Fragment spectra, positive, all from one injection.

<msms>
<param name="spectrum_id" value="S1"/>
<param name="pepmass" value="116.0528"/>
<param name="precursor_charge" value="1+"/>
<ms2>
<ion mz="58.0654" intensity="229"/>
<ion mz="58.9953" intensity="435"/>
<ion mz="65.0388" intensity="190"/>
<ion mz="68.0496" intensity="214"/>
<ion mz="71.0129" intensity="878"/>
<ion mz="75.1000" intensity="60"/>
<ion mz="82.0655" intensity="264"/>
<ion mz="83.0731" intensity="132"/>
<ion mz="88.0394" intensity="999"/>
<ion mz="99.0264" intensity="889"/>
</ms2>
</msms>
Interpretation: C5H10NS+; most likely C5H9NS as [M+H]+. No structure assigned. tR 2.9 min. Collision energy 53.
Fragment ions: 99.0264 C5H7S+ (loss of NH3); 82.0655 C5H8N+ (loss of H2S); 68.0496 C4H6N+ (loss of CH4S); 65.0388 C5H5+ (loss of H5NS); 58.9953 C2H3S+ (loss of C3H7N); 58.0654 C3H8N+ (loss of C2H2S)

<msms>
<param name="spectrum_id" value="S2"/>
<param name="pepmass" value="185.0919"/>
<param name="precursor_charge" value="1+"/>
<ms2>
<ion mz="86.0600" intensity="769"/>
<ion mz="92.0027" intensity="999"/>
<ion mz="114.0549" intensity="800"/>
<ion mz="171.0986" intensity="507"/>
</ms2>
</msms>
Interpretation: Ion formula probably C8H13N2O3+. May be an in-source fragment. tR 2.5 min. Collision energy 53.
Fragment ions: 114.0549 C5H8NO2+ (loss of C3H5NO); 86.0600 C4H8NO+ (loss of C4H5NO2)

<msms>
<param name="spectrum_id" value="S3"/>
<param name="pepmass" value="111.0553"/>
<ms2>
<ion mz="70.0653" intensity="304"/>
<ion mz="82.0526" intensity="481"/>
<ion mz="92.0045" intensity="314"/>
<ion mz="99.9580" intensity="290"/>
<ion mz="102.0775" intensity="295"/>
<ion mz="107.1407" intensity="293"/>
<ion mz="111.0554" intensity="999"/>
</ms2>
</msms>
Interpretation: C5H7N2O+; most likely C5H6N2O as [M+H]+. No structure assigned. tR 0.3 min. Collision energy 53.

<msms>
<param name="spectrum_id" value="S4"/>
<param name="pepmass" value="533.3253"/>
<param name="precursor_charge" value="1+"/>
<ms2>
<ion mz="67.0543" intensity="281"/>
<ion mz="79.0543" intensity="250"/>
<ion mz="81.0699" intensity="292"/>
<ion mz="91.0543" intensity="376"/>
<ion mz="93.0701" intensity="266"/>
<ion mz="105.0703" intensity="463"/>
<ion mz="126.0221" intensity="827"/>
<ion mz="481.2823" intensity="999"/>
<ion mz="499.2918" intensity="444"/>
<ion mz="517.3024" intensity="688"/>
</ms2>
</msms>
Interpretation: Ion formula probably C26H49N2O7S+. tR 1.3 min. Collision energy 53.
Fragment ions: 126.0221 C2H8NO3S+; 105.0703 C8H9+; 93.0701 C7H9+; 91.0543 C7H7+; 81.0699 C6H9+; 79.0543 C6H7+; 67.0543 C5H7+

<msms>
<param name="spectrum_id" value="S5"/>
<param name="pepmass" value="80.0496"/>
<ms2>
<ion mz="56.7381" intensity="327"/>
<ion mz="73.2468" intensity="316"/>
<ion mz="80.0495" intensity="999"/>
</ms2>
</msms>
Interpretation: Ion formula probably C5H6N+. Another ion of the same compound would help confirm this. The spectrum may be mixed. tR 0.7 min. Collision energy 53.

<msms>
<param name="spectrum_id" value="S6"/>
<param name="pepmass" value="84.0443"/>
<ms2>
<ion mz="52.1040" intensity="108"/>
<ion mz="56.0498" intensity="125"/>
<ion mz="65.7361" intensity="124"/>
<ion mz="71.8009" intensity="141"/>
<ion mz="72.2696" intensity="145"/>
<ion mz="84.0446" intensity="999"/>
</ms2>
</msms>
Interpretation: Ion formula probably C4H6NO+. May be an in-source fragment. The spectrum may be mixed. tR 0.7 min. Collision energy 53.

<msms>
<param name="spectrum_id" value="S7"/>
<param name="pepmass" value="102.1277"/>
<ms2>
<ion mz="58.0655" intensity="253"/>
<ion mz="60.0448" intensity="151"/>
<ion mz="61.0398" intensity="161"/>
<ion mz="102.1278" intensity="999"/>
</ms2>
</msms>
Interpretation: C6H16N+; most likely C6H15N as [M+H]+. No structure assigned. The spectrum may be mixed. tR 0.7 min. Collision energy 53.

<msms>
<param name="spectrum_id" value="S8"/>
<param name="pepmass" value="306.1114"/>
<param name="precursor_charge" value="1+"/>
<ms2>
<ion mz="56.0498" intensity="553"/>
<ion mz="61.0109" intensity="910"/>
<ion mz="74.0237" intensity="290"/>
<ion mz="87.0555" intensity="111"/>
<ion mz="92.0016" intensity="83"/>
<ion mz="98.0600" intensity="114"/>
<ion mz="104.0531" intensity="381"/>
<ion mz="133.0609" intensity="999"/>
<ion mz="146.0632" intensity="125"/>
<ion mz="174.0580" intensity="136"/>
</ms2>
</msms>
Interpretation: [M+H]+ of C11H19N3O5S; a weak lead is N(alpha)-acetyl-methionyl-asparagine, CSCCC(NC(C)=O)C(=O)NC(CC(N)=O)C(=O)O or something close to it. Class: Carboxylic acids and derivatives. tR 3.7 min. Collision energy 53.
Candidates for C11H19N3O5S [M+H]+, with the chance of each: 0.68 N(alpha)-acetyl-methionyl-asparagine, CSCCC(NC(C)=O)C(=O)NC(CC(N)=O)C(=O)O; 0.32 something else
Fragment ions: 174.0580 C7H12NO2S+; 146.0632 C6H12NOS+; 133.0609 C4H9N2O3+; 104.0531 C4H10NS+; 98.0600 C5H8NO+; 87.0555 C3H7N2O+; 74.0237 C2H4NO2+; 61.0109 C2H5S+; 56.0498 C3H6N+

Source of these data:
Acquired on: Thermo Q Exactive Orbitrap
Run type: pooled QC
Sample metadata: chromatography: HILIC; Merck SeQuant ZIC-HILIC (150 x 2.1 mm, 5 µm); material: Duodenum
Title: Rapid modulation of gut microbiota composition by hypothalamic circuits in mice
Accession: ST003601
